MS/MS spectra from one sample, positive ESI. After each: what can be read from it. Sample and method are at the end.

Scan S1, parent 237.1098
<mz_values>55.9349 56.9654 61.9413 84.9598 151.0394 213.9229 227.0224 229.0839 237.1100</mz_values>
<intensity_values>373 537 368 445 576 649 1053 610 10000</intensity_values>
Best ion formula, uncertain: C11H18NaO4+. A better scan would help confirm this. Eluted at 1.3 min.

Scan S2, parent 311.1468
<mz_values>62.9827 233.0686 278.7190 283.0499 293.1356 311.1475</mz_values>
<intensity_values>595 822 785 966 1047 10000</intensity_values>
Best ion formula, uncertain: C14H24NaO6+. Eluted at 1.3 min.

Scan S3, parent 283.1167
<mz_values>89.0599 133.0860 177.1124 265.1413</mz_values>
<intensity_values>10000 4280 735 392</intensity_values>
Low-mass fragments fit 133.0860 C6H13O3+, 89.0599 C4H9O2+. Eluted at 1.3 min.

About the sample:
Sample origin: Homo sapiens
Instrument: Q Exactive
Study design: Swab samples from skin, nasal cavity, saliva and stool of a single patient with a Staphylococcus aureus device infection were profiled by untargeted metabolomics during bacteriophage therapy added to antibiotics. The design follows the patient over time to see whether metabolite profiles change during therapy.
Run details: extract: ethanol-water (9:1); material: feces swab; method: C18 reverse phase, positive ESI, Q Exactive; clinical group: Staphylococcus aureus device infection; time: day 5; treatment: bacteriophage therapy with antibiotics
Study: Bacteriophage
